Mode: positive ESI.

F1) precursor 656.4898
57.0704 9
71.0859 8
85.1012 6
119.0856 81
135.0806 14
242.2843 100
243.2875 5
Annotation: Low-mass fragments fit 135.0806 C9H11O+, 119.0856 C9H11+, 85.1012 C6H13+, 71.0859 C5H11+, 57.0704 C4H9+. Candidate ion formulas, none certain: C40H66NO6+ (91% of fragment height). RT 291 s.

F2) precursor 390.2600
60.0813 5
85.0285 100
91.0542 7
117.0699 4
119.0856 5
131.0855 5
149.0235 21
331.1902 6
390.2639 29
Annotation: Tentatively the lipid CAR 14:2 (C21H37NO4, [M+Na]+). This ion alone may not settle the call. RT 284 s.
Peak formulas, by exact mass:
- 60.0813 = C3H10N+
- 85.0285 = C4H5O2+
- 91.0542 = C7H7+
- 117.0699 = C9H9+
- 119.0856 = C9H11+
- 131.0855 = C10H11+
- 149.0235 = C8H5O3+
- 390.2639 = C21H37NNaO4+ precursor

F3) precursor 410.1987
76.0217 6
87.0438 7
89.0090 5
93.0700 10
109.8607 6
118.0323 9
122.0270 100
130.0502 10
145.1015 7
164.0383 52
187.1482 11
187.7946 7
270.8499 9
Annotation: Likely formula C21H31NO5S ([M+H]+, ion C21H32NO5S+). RT 284 s.
Ranked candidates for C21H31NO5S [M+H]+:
- CCCCCC=CC=CC=CC=CC(CC(=O)O)SCC(NC(C)=O)C(=O)O (in silico) 20%
- something else 80%
Peak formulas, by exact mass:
- 76.0217 = C2H6NS+
- 87.0438 = C4H7O2+
- 93.0700 = C7H9+
- 118.0323 = C4H8NOS+
- 122.0270 = C3H8NO2S+
- 130.0502 = C5H8NO3+
- 145.1015 = C11H13+
- 164.0383 = C5H10NO3S+
- 187.1482 = C14H19+

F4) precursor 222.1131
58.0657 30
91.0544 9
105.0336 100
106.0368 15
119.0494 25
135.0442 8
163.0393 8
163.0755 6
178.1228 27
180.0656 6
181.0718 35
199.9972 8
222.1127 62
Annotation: Ion formula C12H16NO3+; adduct and structure open. A better scan would help confirm this. RT 271 s.
Ranked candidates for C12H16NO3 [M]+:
- C[N+](C)(C)CC(=O)c1ccc(C(=O)O)cc1 (in silico) 8%
- C[N+](C)(C)C(C(=O)O)C(=O)c1ccccc1 (in silico) 8%
- something else 84%
Peak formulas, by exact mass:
- 58.0657 = C3H8N+ (loss of C9H8O3)
- 91.0544 = C7H7+ (loss of C5H9NO3)
- 105.0336 = C7H5O+ (loss of C5H11NO2)
- 119.0494 = C8H7O+ (loss of C4H9NO2)
- 135.0442 = C8H7O2+ (loss of C4H9NO)
- 163.0393 = C9H7O3+ (loss of C3H9N)
- 163.0755 = C10H11O2+ (loss of C2H5NO)
- 178.1228 = C11H16NO+ (loss of CO2)
- 180.0656 = C9H10NO3+ (loss of C3H6)
- 222.1127 = C12H16NO3+ precursor

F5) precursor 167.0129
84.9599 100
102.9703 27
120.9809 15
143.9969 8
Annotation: Likely inorganic or metal-containing ion. RT 271 s.

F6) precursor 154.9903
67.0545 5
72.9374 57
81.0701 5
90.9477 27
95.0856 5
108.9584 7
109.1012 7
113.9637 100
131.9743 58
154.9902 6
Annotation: Likely inorganic or metal-containing ion. RT 281 s.

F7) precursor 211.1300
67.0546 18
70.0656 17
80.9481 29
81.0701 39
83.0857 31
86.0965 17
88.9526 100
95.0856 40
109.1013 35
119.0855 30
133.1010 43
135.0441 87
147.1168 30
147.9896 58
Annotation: Low-mass fragments fit 86.0965 C5H12N+, 83.0857 C6H11+. Often a marker: 86.0965 (leucine or isoleucine immonium); isomers are possible. RT 280 s.

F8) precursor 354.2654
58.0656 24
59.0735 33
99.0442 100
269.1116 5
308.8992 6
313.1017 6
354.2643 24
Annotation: Best ion formula, uncertain: C20H36NO4+. RT 275 s.
Peak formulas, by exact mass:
- 58.0656 = C3H8N+
- 99.0442 = C5H7O2+
- 354.2643 = C20H36NO4+ precursor

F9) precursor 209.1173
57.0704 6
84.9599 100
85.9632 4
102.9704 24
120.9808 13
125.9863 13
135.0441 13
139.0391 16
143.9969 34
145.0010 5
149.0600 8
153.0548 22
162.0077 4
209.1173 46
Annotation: Ion formula C12H17O3+; adduct and structure open. A better scan would help confirm this. Some main peaks are unassigned, so the spectrum may be mixed. RT 274 s.

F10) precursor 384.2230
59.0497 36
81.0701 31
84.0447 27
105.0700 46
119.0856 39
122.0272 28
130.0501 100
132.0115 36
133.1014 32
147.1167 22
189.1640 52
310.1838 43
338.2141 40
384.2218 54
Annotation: Likely formula C20H33NO4S ([M+H]+, ion C20H34NO4S+). RT 273 s.
Peak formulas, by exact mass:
- 59.0497 = C3H7O+
- 81.0701 = C6H9+
- 84.0447 = C4H6NO+
- 105.0700 = C8H9+
- 119.0856 = C9H11+
- 122.0272 = C3H8NO2S+
- 130.0501 = C5H8NO3+
- 132.0115 = C4H6NO2S+
- 133.1014 = C10H13+
- 147.1167 = C11H15+
- 189.1640 = C14H21+ (loss of C6H13NO4S)
- 310.1838 = C17H28NO2S+ (loss of C3H6O2)
- 338.2141 = C19H32NO2S+ (loss of CH2O2)
- 384.2218 = C20H34NO4S+ precursor

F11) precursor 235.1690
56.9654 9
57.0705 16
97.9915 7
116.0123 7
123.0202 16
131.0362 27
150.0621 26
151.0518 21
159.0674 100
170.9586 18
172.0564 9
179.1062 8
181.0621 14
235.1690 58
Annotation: Best ion formula, uncertain: C15H23O2+. Some main peaks are unassigned, so the spectrum may be mixed. RT 275 s.

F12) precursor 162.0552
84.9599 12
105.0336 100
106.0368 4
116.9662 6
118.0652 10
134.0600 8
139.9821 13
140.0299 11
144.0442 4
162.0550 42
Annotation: Best ion formula, uncertain: C9H8NO2+. This ion alone may not settle the call. RT 278 s.
Peak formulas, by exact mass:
- 105.0336 = C7H5O+ (loss of C2H3NO)
- 118.0652 = C8H8N+ (loss of CO2)
- 134.0600 = C8H8NO+ (loss of CO)
- 144.0442 = C9H6NO+ (loss of H2O)
- 162.0550 = C9H8NO2+ precursor

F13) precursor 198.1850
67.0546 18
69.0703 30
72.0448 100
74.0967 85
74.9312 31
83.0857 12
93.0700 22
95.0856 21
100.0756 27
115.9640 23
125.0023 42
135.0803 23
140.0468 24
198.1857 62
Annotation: Likely formula C12H23NO ([M+H]+, ion C12H24NO+). RT 286 s.
Peak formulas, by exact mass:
- 67.0546 = C5H7+ (loss of C7H17NO)
- 69.0703 = C5H9+ (loss of C7H15NO)
- 72.0448 = C3H6NO+ (loss of C9H18)
- 74.0967 = C4H12N+ (loss of C8H12O)
- 83.0857 = C6H11+ (loss of C6H13NO)
- 93.0700 = C7H9+ (loss of C5H15NO)
- 95.0856 = C7H11+ (loss of C5H13NO)
- 100.0756 = C5H10NO+ (loss of C7H14)
- 198.1857 = C12H24NO+ precursor

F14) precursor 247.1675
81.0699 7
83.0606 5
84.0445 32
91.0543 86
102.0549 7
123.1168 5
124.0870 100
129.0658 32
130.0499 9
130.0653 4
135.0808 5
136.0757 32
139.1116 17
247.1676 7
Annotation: Possibly a dimer of the ion at 124.0870. Low-mass fragments fit 124.0870 C6H10N3+, 123.1168 C9H15+, 91.0543 C7H7+, 81.0699 C6H9+. Often a marker: 91.0543 (benzyl or tropylium); isomers are possible. RT 288 s.

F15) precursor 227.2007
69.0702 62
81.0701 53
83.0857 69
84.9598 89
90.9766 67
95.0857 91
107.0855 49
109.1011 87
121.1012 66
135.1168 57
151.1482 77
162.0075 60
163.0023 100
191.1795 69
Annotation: Likely formula C14H26O2 ([M+H]+, ion C14H27O2+). RT 293 s.
Peak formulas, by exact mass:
- 69.0702 = C5H9+ (loss of C9H18O2)
- 81.0701 = C6H9+ (loss of C8H18O2)
- 83.0857 = C6H11+ (loss of C8H16O2)
- 95.0857 = C7H11+ (loss of C7H16O2)
- 107.0855 = C8H11+ (loss of C6H16O2)
- 109.1011 = C8H13+ (loss of C6H14O2)
- 121.1012 = C9H13+ (loss of C5H14O2)
- 151.1482 = C11H19+ (loss of C3H8O2)
- 191.1795 = C14H23+ (loss of 2 H2O)

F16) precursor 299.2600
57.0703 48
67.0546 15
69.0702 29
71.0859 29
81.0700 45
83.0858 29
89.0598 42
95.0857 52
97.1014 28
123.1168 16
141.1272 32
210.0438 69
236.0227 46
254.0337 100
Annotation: Likely formula C18H34O3 ([M+H]+, ion C18H35O3+). RT 279 s.
Ranked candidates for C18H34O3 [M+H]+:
- FA 18:1+1O, CCCCCCCCC1OC1CCCCCCCC(=O)O 10%
- 10-Oxooctadecanoic acid, CCCCCCCCC(=O)CCCCCCCCC(=O)O 4%
- something else 86%
Peak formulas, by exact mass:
- 57.0703 = C4H9+
- 67.0546 = C5H7+
- 69.0702 = C5H9+
- 71.0859 = C5H11+
- 81.0700 = C6H9+
- 83.0858 = C6H11+
- 95.0857 = C7H11+
- 97.1014 = C7H13+
- 123.1168 = C9H15+ (loss of C9H20O3)
- 141.1272 = C9H17O+ (loss of C9H18O2)

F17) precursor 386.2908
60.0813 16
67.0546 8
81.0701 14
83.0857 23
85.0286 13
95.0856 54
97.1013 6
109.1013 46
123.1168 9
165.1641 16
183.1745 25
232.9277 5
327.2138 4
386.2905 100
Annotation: Likely formula C21H39NO5 ([M+H]+, ion C21H40NO5+). RT 272 s.
Peak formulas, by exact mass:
- 60.0813 = C3H10N+
- 67.0546 = C5H7+
- 81.0701 = C6H9+
- 83.0857 = C6H11+
- 85.0286 = C4H5O2+
- 95.0856 = C7H11+
- 97.1013 = C7H13+
- 109.1013 = C8H13+
- 123.1168 = C9H15+
- 165.1641 = C12H21+
- 183.1745 = C12H23O+
- 386.2905 = C21H40NO5+ precursor

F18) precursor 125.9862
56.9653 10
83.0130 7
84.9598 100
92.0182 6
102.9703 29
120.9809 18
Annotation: Reads as calcium adduct ion (CaC3H4NO2+). RT 284 s.

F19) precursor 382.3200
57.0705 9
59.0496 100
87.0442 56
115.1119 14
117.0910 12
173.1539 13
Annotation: Low-mass fragments fit 173.1539 C10H21O2+, 117.0910 C6H13O2+, 115.1119 C7H15O+, 87.0442 C4H7O2+, 59.0496 C3H7O+, 57.0705 C4H9+. RT 287 s.

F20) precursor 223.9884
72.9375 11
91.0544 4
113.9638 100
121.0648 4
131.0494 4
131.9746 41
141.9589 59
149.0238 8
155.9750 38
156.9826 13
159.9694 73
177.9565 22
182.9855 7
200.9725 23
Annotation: Likely inorganic or metal-containing ion. RT 277 s.

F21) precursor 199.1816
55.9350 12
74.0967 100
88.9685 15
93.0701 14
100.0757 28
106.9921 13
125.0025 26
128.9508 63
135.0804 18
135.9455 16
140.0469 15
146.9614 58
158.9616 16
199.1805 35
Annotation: Best ion formula, uncertain: C11H23N2O+. This spectrum alone may not be enough to confirm it. Some main peaks are unassigned, so the spectrum may be mixed. RT 281 s.

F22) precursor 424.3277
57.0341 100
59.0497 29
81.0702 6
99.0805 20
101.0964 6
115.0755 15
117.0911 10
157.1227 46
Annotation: Tentatively C=CCOCC(C)OCC(C)OCC(C)OCC(C)OCC(C)OCC(C)O (C21H42O7, [M+NH4]+). RT 270 s.
Ranked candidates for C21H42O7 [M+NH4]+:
- C=CCOCC(C)OCC(C)OCC(C)OCC(C)OCC(C)OCC(C)O 61%
- C=CCOC(C)COC(C)COC(C)COC(C)COC(C)COC(C)CO (in silico) 3%
- something else 36%
Peak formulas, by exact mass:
- 57.0341 = C3H5O+
- 59.0497 = C3H7O+
- 81.0702 = C6H9+
- 99.0805 = C6H11O+
- 101.0964 = C6H13O+
- 115.0755 = C6H11O2+
- 117.0911 = C6H13O2+
- 157.1227 = C9H17O2+

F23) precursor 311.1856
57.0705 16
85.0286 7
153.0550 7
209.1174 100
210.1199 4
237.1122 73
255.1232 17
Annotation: Likely formula C17H26O5 ([M+H]+, ion C17H27O5+). RT 273 s.
Peak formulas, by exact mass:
- 57.0705 = C4H9+
- 85.0286 = C4H5O2+
- 153.0550 = C8H9O3+ (loss of C9H18O2)
- 209.1174 = C12H17O3+ (loss of C5H10O2)
- 237.1122 = C13H17O4+ (loss of C4H10O)
- 255.1232 = C13H19O5+ (loss of C4H8)

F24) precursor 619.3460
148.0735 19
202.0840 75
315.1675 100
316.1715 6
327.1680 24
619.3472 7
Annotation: Likely Stercobilinogen, CCC1C(=O)NC(Cc2[nH]c(Cc3[nH]c(CC4NC(=O)C(C)C4CC)c(C)c3CCC(=O)O)c(CCC(=O)O)c2C)C1C (C33H48N4O6, [M+Na]+). RT 270 s.
Ranked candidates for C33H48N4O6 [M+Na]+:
- Stercobilinogen, CCC1C(=O)NC(Cc2[nH]c(Cc3[nH]c(CC4NC(=O)C(C)C4CC)c(C)c3CCC(=O)O)c(CCC(=O)O)c2C)C1C 77%
- something else 23%
Peak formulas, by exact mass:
- 148.0735 = C7H11NNaO+
- 202.0840 = C10H13NNaO2+
- 619.3472 = C33H48N4NaO6+ precursor

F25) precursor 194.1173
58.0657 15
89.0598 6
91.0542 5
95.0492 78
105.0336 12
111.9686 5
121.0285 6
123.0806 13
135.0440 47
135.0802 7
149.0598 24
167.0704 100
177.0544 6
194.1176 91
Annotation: Likely formula C11H15NO2 ([M+H]+, ion C11H16NO2+). RT 292 s.
Peak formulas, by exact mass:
- 58.0657 = C3H8N+ (loss of C8H8O2)
- 91.0542 = C7H7+ (loss of C4H9NO2)
- 95.0492 = C6H7O+ (loss of C5H9NO)
- 105.0336 = C7H5O+ (loss of C4H11NO)
- 121.0285 = C7H5O2+ (loss of C4H11N)
- 123.0806 = C8H11O+ (loss of C3H5NO)
- 135.0440 = C8H7O2+ (loss of C3H9N)
- 135.0802 = C9H11O+ (loss of C2H5NO)
- 149.0598 = C9H9O2+ (loss of C2H7N)
- 194.1176 = C11H16NO2+ precursor

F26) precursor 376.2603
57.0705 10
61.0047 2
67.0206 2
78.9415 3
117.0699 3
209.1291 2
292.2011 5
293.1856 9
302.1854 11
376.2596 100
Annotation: Likely CC(C)(C)C(=O)Nc1cc(NC(=O)C(C)(C)C)cc(NC(=O)C(C)(C)C)c1 (C21H33N3O3, [M+H]+). RT 282 s.
Ranked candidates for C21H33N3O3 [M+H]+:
- CC(C)(C)C(=O)Nc1cc(NC(=O)C(C)(C)C)cc(NC(=O)C(C)(C)C)c1 73%
- something else 27%
Peak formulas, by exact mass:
- 57.0705 = C4H9+ (*C(C)(C)C)
- 117.0699 = C9H9+
- 209.1291 = C11H17N2O2+ (loss of C10H17NO)
- 292.2011 = C16H26N3O2+ (*Nc1cc(NC(=O)C(C)(C)C)cc(NC(=O)C(C)(C)C)c1)
- 293.1856 = C16H25N2O3+ (loss of C5H9N)
- 302.1854 = C17H24N3O2+ (loss of C4H10O)
- 376.2596 = C21H34N3O3+ precursor

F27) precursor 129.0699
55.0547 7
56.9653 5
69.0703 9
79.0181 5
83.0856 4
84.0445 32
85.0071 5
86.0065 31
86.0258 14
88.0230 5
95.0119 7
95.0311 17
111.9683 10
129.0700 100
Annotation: Best ion formula, uncertain: C10H9+. RT 282 s.

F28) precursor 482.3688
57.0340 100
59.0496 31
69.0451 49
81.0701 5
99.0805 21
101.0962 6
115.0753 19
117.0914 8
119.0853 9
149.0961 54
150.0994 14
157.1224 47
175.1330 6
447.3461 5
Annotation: Best ion formula, uncertain: C24H52NO8+. RT 290 s.
Ranked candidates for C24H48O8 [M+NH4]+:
- C=CCOCC(C)OCC(C)OCC(C)OCC(C)OCC(C)OCC(C)OCC(C)O (in silico) 15%
- something else 85%
Peak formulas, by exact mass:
- 57.0340 = C3H5O+
- 59.0496 = C3H7O+
- 81.0701 = C6H9+
- 99.0805 = C6H11O+
- 101.0962 = C6H13O+
- 115.0753 = C6H11O2+
- 117.0914 = C6H13O2+
- 119.0853 = C9H11+
- 149.0961 = C10H13O+
- 157.1224 = C9H17O2+
- 175.1330 = C9H19O3+

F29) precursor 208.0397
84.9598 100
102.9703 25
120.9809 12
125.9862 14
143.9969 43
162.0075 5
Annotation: Reads as calcium adduct ion (CaC7H10N3O2+). RT 279 s.

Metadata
Species: Homo sapiens
Instrument: Q Exactive
Clinical group: healthy
Material: urine
Extract: methanol
Method: C18 positive ESI, Q Exactive
Dataset: Amerindians UrbanizationGradient
Keywords: feces, urine, skin, urban
MassIVE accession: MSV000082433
